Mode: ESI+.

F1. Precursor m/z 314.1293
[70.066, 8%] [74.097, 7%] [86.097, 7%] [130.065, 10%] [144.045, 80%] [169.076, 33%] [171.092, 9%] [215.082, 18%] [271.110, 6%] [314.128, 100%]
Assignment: Ion C20H16N3O+, likely [M+H]+ of C20H15N3O; structure open. Confidence 0.86. Retention time: 173 s.
Chance of each structure for C20H15N3O [M+H]+: O=C(C1=NCCc2c1[nH]c1ccccc21)c1c[nH]c2ccccc12 (in silico): 0.15; not listed: 0.85
Peaks: m/z 70.066 C4H8N+; m/z 130.065 C9H8N+; m/z 144.045 C9H6NO+; m/z 169.076 C11H9N2+; m/z 171.092 C11H11N2+; m/z 314.128 precursor

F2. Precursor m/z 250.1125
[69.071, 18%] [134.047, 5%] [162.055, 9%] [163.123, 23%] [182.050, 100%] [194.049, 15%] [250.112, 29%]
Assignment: Tentatively N-(3-methylbut-2-enyl)-2-methylsulfanyl-7H-purin-6-amine, CSc1nc(NCC=C(C)C)c2[nH]cnc2n1 (C11H15N5S, [M+H]+). Confidence 0.59. Retention time: 193 s.
Chance of each structure for C11H15N5S [M+H]+: N-(3-methylbut-2-enyl)-2-methylsulfanyl-7H-purin-6-amine, CSc1nc(NCC=C(C)C)c2[nH]cnc2n1: 0.59; not listed: 0.41
Peaks: m/z 69.071 C5H9+; m/z 134.047 C5H4N5+; m/z 163.123 C10H15N2+; m/z 182.050 C6H8N5S+; m/z 194.049 C7H8N5S+; m/z 250.112 precursor

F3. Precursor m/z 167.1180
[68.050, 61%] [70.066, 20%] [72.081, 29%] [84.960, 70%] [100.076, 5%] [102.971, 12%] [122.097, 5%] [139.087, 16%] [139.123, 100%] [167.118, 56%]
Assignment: Ion formula probably C9H15N2O+. Confidence 0.77. Retention time: 176 s.
Peaks: m/z 68.050 C4H6N+; m/z 70.066 C4H8N+; m/z 72.081 C4H10N+; m/z 100.076 C5H10NO+; m/z 122.097 C8H12N+; m/z 139.087 C7H11N2O+; m/z 139.123 C8H15N2+; m/z 167.118 precursor

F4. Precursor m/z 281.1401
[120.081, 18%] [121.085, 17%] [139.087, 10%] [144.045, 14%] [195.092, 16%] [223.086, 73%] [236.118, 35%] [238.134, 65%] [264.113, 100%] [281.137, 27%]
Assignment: Ion C16H17N4O+, likely [M+H]+ of C16H16N4O; structure open. Confidence 0.86. Retention time: 178 s.
Peaks: m/z 120.081 C8H10N+; m/z 139.087 C7H11N2O+; m/z 144.045 C9H6NO+; m/z 195.092 C13H11N2+; m/z 223.086 C14H11N2O+; m/z 236.118 C15H14N3+; m/z 238.134 C15H16N3+; m/z 264.113 C16H14N3O+; m/z 281.137 precursor

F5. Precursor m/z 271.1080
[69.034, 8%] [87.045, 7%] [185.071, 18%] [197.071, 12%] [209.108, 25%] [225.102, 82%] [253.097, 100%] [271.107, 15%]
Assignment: Tentatively 4-(4-oxopyrrolo[1,2-a]quinoxalin-5-yl)butanoic acid, O=C(O)CCCn1c(=O)c2cccn2c2ccccc21 (C15H14N2O3, [M+H]+). Confidence 0.67. Retention time: 176 s.
Chance of each structure for C15H14N2O3 [M+H]+: 4-(4-oxopyrrolo[1,2-a]quinoxalin-5-yl)butanoic acid, O=C(O)CCCn1c(=O)c2cccn2c2ccccc21: 0.67; not listed: 0.33
Peaks: m/z 69.034 C4H5O+; m/z 87.045 C4H7O2+; m/z 185.071 C11H9N2O+; m/z 197.071 C12H9N2O+; m/z 209.108 C14H13N2+; m/z 225.102 C14H13N2O+; m/z 253.097 C15H13N2O2+; m/z 271.107 precursor

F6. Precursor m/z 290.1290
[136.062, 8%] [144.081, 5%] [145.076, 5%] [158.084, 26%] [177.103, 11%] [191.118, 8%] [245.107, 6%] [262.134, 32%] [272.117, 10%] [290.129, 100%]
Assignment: Ion formula probably C18H16N3O+. Confidence 0.75. Retention time: 185 s.
Peaks: m/z 144.081 C10H10N+; m/z 145.076 C9H9N2+; m/z 158.084 C10H10N2+•; m/z 245.107 C17H13N2+; m/z 262.134 C17H16N3+; m/z 290.129 precursor

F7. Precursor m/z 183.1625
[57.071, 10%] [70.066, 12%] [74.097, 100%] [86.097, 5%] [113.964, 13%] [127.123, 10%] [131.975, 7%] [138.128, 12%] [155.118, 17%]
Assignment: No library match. No formula scored well. Low-mass fragments fit 138.128 C9H16N+, 127.123 C7H15N2+, 86.097 C5H12N+, 74.097 C4H12N+, 70.066 C4H8N+. Retention time: 191 s.

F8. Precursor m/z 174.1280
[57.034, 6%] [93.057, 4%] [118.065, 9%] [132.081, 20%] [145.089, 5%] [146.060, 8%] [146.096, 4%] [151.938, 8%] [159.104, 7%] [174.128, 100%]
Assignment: [M+H]+ of C12H15N; probably 2,2,4-Trimethyl-1,2-dihydroquinoline, CC1=CC(C)(C)Nc2ccccc21 or a near isomer. Confidence 0.72. Retention time: 183 s.
Chance of each structure for C12H15N [M+H]+: 2,2,4-Trimethyl-1,2-dihydroquinoline, CC1=CC(C)(C)Nc2ccccc21: 0.36; not listed: 0.64
Peaks: m/z 93.057 C6H7N+•; m/z 118.065 C8H8N+; m/z 132.081 C9H10N+; m/z 145.089 C10H11N+•; m/z 146.096 C10H12N+; m/z 159.104 C11H13N+•; m/z 174.128 precursor

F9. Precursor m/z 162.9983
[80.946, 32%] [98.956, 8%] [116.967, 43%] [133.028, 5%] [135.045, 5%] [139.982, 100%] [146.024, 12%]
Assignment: Likely inorganic or metal-containing ion. Confidence 0.80. Retention time: 194 s.

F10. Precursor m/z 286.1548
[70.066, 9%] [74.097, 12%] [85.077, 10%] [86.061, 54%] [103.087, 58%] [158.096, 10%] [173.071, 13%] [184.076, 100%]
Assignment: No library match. Tentative formulas, best first: C16H20N3O2+ (80% of fragment height). Low-mass fragments fit 173.071 C10H9N2O+, 158.096 C11H12N+, 103.087 C4H11N2O+, 86.061 C4H8NO+, 85.077 C4H9N2+, 74.097 C4H12N+. Retention time: 175 s.

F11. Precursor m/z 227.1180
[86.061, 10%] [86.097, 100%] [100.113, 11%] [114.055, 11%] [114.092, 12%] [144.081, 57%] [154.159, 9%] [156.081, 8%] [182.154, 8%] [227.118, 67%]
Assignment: Ion formula probably C14H15N2O+. Retention time: 178 s.

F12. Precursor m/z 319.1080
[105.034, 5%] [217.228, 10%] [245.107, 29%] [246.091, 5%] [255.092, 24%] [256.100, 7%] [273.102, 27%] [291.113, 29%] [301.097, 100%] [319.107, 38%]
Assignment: Ion C19H15N2O3+, likely [M+H]+ of C19H14N2O3; structure open. Retention time: 175 s.

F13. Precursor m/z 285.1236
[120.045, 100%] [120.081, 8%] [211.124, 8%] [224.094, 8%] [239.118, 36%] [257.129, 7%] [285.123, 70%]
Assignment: Ion C16H17N2O3+, likely [M+H]+ of C16H16N2O3; structure open. Class: Carboxylic acids and derivatives. Confidence 0.99. Retention time: 183 s.
Chance of each structure for C16H16N2O3 [M+H]+: Cc1ncccc1C(=O)NC(Cc1ccccc1)C(=O)O: 0.13; 2-[(4-aminobenzoyl)amino]-3-phenylpropanoic acid, Nc1ccc(C(=O)NC(Cc2ccccc2)C(=O)O)cc1: 0.11; not listed: 0.76
Peaks: m/z 120.045 C7H6NO+; m/z 120.081 C8H10N+; m/z 211.124 C14H15N2+; m/z 239.118 C15H15N2O+; m/z 257.129 C15H17N2O2+; m/z 285.123 precursor

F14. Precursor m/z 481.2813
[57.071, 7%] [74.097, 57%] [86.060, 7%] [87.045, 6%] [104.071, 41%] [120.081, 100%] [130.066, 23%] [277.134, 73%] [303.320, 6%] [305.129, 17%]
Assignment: Ion formula probably C27H37N4O4+. Confidence 0.66. Retention time: 192 s.
Peaks: m/z 57.071 C4H9+; m/z 74.097 C4H12N+; m/z 86.060 C4H8NO+; m/z 87.045 C4H7O2+; m/z 104.071 C4H10NO2+; m/z 120.081 C8H10N+; m/z 130.066 C9H8N+; m/z 277.134 C18H17N2O+; m/z 305.129 C19H17N2O2+

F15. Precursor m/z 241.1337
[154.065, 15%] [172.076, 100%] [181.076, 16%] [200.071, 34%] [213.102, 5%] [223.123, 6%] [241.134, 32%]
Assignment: Tentatively 5-phenyl-N-propylpyridine-2-carboxamide, CCCNC(=O)c1ccc(-c2ccccc2)cn1 (C15H16N2O, [M+H]+). Class: Pyridines and derivatives. Confidence 0.66. Retention time: 177 s.
Chance of each structure for C15H16N2O [M+H]+: 5-phenyl-N-propylpyridine-2-carboxamide, CCCNC(=O)c1ccc(-c2ccccc2)cn1: 0.66; not listed: 0.34
Peaks: m/z 154.065 C11H8N+; m/z 172.076 C11H10NO+; m/z 181.076 C12H9N2+; m/z 213.102 C13H13N2O+; m/z 223.123 C15H15N2+; m/z 241.134 precursor

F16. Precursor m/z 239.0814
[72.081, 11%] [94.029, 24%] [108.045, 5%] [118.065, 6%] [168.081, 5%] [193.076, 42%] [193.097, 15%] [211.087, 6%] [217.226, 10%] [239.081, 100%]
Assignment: Ion formula probably C14H11N2O2+. Confidence 0.86. Retention time: 181 s.
Peaks: m/z 94.029 C5H4NO+; m/z 108.045 C6H6NO+; m/z 118.065 C8H8N+; m/z 168.081 C12H10N+; m/z 193.076 C13H9N2+; m/z 211.087 C13H11N2O+; m/z 239.081 precursor

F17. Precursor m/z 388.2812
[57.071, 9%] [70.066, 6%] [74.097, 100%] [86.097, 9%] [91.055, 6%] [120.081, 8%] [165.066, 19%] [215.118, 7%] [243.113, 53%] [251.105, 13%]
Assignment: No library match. No formula scored well. Low-mass fragments fit 120.081 C8H10N+, 91.055 C7H7+, 86.097 C5H12N+, 74.097 C4H12N+. Retention time: 180 s.

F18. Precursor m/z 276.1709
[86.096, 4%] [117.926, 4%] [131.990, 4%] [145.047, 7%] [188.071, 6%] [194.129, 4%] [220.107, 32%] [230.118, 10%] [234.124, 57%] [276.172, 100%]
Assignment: Ion formula probably C15H22N3O2+. This ion alone may not settle the call. Confidence 0.62. Retention time: 182 s.
Peaks: m/z 86.096 C5H12N+; m/z 188.071 C11H10NO2+; m/z 194.129 C10H16N3O+; m/z 230.118 C14H16NO2+; m/z 234.124 C12H16N3O2+; m/z 276.172 precursor

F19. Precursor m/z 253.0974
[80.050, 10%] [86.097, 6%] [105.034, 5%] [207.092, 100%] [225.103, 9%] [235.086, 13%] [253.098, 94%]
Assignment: Ion C15H13N2O2+, likely [M+H]+ of C15H12N2O2; structure open. Confidence 0.76. Retention time: 187 s.
Chance of each structure for C15H12N2O2 [M+H]+: 4-[(1-methylpyrrol-2-yl)methylidene]isoquinoline-1,3-dione, Cn1cccc1C=C1C(=O)NC(=O)c2ccccc21: 0.10; phenytoin, O=C1NC(=O)C(c2ccccc2)(c2ccccc2)N1: 0.03; not listed: 0.87
Peaks: m/z 80.050 C5H6N+; m/z 105.034 C7H5O+; m/z 207.092 C14H11N2+; m/z 225.103 C14H13N2O+; m/z 253.098 precursor

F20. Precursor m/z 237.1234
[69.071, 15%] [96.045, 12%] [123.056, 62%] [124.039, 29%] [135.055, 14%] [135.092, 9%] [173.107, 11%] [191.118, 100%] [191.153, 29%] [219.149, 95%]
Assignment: [M+H]+ of C12H16N2O3; a weak lead is 3-methyl-2-(pyridine-2-carbonylamino)pentanoic acid, CCC(C)C(NC(=O)c1ccccn1)C(=O)O or something close to it. Class: Carboxylic acids and derivatives. Confidence 0.52. Retention time: 180 s.
Chance of each structure for C12H16N2O3 [M+H]+: 3-methyl-2-(pyridine-2-carbonylamino)pentanoic acid, CCC(C)C(NC(=O)c1ccccn1)C(=O)O: 0.40; not listed: 0.60
Peaks: m/z 69.071 C5H9+; m/z 96.045 C5H6NO+; m/z 123.056 C6H7N2O+; m/z 124.039 C6H6NO2+; m/z 135.055 C7H7N2O+; m/z 135.092 C8H11N2+; m/z 173.107 C11H13N2+; m/z 191.118 C11H15N2O+

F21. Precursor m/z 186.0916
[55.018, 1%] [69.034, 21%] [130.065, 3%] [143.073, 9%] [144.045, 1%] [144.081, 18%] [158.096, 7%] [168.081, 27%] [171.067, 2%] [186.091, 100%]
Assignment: Ion C12H12NO+, likely [M+H]+ of C12H11NO; structure open. Confidence 0.86. Retention time: 187 s.
Chance of each structure for C12H11NO [M+H]+: N-(2-ethynylphenyl)but-2-enamide, C#Cc1ccccc1NC(=O)C=CC: 0.05; 1-(1H-indol-3-yl)but-2-en-1-one, CC=CC(=O)c1c[nH]c2ccccc12: 0.05; not listed: 0.90
Peaks: m/z 55.018 C3H3O+; m/z 69.034 C4H5O+; m/z 130.065 C9H8N+; m/z 143.073 C10H9N+•; m/z 144.045 C9H6NO+; m/z 144.081 C10H10N+; m/z 158.096 C11H12N+; m/z 168.081 C12H10N+; m/z 186.091 precursor

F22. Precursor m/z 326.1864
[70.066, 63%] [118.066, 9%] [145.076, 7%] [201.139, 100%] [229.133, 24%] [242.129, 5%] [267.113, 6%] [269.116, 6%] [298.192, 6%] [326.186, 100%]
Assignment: Ion C19H24N3O2+, likely [M+H]+ of C19H23N3O2; structure open. Class: Carboxylic acids and derivatives. Confidence 0.74. Retention time: 191 s.
Chance of each structure for C19H23N3O2 [M+H]+: CC(C)CC1(c2c[nH]c3ccccc23)NC(=O)C2CCCN2C1=O: 0.13; not listed: 0.87
Peaks: m/z 70.066 C4H8N+; m/z 118.066 C8H8N+; m/z 145.076 C9H9N2+; m/z 201.139 C13H17N2+; m/z 229.133 C14H17N2O+; m/z 242.129 C14H16N3O+; m/z 267.113 C16H15N2O2+; m/z 298.192 C18H24N3O+; m/z 326.186 precursor

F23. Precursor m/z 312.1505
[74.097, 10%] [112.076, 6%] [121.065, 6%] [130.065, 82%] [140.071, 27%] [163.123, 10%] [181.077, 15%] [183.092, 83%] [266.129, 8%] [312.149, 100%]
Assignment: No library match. No formula scored well. Low-mass fragments fit 130.065 C9H8N+, 112.076 C6H10NO+, 74.097 C4H12N+. Commonly read as 130.065 (indole methylene), though other structures fit. Retention time: 186 s.

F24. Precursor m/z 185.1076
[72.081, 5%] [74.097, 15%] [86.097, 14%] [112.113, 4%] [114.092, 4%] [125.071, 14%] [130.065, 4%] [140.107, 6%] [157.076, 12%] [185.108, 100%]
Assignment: Ion C12H13N2+, likely [M+H]+ of C12H12N2; structure open. Retention time: 190 s.

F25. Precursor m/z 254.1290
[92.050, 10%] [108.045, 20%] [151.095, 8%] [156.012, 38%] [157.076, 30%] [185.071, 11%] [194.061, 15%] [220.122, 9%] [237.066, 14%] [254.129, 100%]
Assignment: Ion C15H16N3O+, likely [M+H]+ of C15H15N3O; structure open. Confidence 0.94. Retention time: 180 s.
Chance of each structure for C15H15N3O [M+H]+: CC(C)c1nc(O)c(C=C2C=Nc3ccccc32)[nH]1: 0.44; not listed: 0.56
Peaks: m/z 92.050 C6H6N+; m/z 108.045 C6H6NO+; m/z 157.076 C10H9N2+; m/z 185.071 C11H9N2O+; m/z 194.061 C13H8NO+; m/z 254.129 precursor

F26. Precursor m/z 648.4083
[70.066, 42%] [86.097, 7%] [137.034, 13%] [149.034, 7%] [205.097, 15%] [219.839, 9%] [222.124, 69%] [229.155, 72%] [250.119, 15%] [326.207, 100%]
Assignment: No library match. No formula scored well. Low-mass fragments fit 137.034 C6H5N2O2+, 86.097 C5H12N+. Retention time: 173 s.

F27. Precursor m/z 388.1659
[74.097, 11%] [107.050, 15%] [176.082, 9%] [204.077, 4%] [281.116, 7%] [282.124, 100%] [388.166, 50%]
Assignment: Ion formula probably C23H22N3O3+. Confidence 0.83. Retention time: 191 s.
Peaks: m/z 74.097 C4H12N+; m/z 107.050 C7H7O+; m/z 176.082 C9H10N3O+; m/z 204.077 C10H10N3O2+; m/z 282.124 C16H16N3O2+; m/z 388.166 precursor

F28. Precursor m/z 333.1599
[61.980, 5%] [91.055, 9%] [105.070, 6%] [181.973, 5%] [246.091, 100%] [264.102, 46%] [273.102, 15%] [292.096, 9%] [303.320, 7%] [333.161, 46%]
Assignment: Ion C21H21N2O2+, likely [M+H]+ of C21H20N2O2; structure open. Confidence 0.82. Retention time: 193 s.
Peaks: m/z 91.055 C7H7+; m/z 105.070 C8H9+; m/z 246.091 C17H12NO+; m/z 264.102 C17H14NO2+; m/z 273.102 C18H13N2O+; m/z 333.161 precursor

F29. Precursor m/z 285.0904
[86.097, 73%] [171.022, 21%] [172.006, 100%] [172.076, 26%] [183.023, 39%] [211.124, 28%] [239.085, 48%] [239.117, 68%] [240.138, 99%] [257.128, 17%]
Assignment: Ion C12H17N2O4S+, likely [M+H]+ of C12H16N2O4S; structure open. Class: Carboxylic acids and derivatives. Confidence 0.80. Retention time: 194 s.
Peaks: m/z 86.097 C5H12N+; m/z 171.022 C6H7N2O2S+; m/z 172.006 C6H6NO3S+; m/z 172.076 C11H10NO+; m/z 183.023 C7H7N2O2S+; m/z 239.085 C11H15N2O2S+

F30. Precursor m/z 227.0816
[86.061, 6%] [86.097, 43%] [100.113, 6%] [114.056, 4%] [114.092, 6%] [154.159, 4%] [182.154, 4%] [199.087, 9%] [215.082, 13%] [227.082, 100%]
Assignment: Ion formula probably C13H11N2O2+. Retention time: 192 s.

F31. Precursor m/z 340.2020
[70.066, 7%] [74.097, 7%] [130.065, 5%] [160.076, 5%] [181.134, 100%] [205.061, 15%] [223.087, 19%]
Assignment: Ion formula probably C20H26N3O2+. Confidence 0.58. Retention time: 186 s.
Peaks: m/z 70.066 C4H8N+; m/z 74.097 C4H12N+; m/z 130.065 C9H8N+; m/z 160.076 C10H10NO+; m/z 181.134 C10H17N2O+; m/z 223.087 C14H11N2O+

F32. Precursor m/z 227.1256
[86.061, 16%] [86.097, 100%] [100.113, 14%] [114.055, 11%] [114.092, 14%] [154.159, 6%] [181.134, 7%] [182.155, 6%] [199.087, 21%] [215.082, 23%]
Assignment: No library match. No formula scored well. Low-mass fragments fit 86.097 C5H12N+. Commonly read as 86.097 (leucine or isoleucine immonium), though other structures fit. Retention time: 192 s.

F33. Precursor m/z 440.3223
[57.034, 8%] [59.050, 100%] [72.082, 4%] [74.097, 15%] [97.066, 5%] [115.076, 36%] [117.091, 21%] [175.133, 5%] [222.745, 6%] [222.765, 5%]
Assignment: Ion formula probably C21H46NO8+. Confidence 0.61. Retention time: 193 s.
Peaks: m/z 57.034 C3H5O+; m/z 59.050 C3H7O+; m/z 97.066 C6H9O+; m/z 115.076 C6H11O2+; m/z 117.091 C6H13O2+; m/z 175.133 C9H19O3+

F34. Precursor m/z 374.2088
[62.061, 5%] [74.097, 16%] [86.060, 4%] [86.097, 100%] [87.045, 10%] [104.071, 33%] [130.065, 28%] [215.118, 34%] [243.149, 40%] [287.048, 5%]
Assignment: Ion formula probably C20H28N3O4+. Confidence 0.58. Retention time: 182 s.
Peaks: m/z 62.061 C2H8NO+; m/z 74.097 C4H12N+; m/z 86.060 C4H8NO+; m/z 86.097 C5H12N+; m/z 87.045 C4H7O2+; m/z 104.071 C4H10NO2+; m/z 130.065 C9H8N+; m/z 215.118 C13H15N2O+; m/z 243.149 C15H19N2O+

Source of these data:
Source: Bacillus subtilis
Study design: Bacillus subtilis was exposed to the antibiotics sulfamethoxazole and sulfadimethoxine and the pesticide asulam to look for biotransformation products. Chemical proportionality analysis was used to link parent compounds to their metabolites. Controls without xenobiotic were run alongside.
Run details: treatment: asulam
Title: ChemProp2-Xenobiotic Metabolism
